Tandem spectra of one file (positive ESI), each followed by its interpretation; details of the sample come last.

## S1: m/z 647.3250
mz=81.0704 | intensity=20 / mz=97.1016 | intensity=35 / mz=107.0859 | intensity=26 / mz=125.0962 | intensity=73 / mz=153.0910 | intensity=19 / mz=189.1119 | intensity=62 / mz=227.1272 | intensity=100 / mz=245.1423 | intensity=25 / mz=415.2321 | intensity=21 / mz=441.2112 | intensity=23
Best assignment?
By mass alone: 107.0859 C8H11+, 97.1016 C7H13+, 81.0704 C6H9+. Retention 4.4 min.

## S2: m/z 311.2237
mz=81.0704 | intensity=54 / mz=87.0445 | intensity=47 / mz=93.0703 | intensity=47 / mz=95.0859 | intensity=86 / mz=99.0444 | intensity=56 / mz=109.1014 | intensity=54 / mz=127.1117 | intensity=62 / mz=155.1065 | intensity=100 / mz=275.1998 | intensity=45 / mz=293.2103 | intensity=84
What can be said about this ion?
By mass alone: 109.1014 C8H13+, 99.0444 C5H7O2+, 95.0859 C7H11+, 93.0703 C7H9+, 87.0445 C4H7O2+, 81.0704 C6H9+. Retention 4.7 min.

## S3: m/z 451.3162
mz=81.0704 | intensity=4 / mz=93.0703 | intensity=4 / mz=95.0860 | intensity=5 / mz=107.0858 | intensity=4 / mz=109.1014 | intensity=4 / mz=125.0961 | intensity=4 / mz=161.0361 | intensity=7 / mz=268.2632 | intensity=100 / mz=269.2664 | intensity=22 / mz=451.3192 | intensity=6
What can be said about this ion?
Candidate ion formulas, none certain: C25H43N2O5+ (score 0.52, explains 85%). If C25H43N2O5+: fragments: 268.2632 C17H34NO+, 107.0858 C8H11+, 95.0860 C7H11+. Retention 4.8 min.

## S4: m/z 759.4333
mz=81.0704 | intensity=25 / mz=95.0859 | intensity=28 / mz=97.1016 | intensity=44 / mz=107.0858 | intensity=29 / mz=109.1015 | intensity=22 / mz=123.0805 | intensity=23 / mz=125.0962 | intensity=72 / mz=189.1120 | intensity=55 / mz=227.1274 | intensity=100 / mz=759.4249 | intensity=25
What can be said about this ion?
By mass alone: 109.1015 C8H13+, 107.0858 C8H11+, 97.1016 C7H13+, 95.0859 C7H11+, 81.0704 C6H9+. Retention 5.0 min.

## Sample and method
Listed for the study as a whole: Homo sapiens, environmental samples
MS platform: Orbitrap (Q-Exactive)
Study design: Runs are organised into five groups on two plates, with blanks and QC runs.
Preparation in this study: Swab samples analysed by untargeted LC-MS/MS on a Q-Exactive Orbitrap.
This injection: material: swab
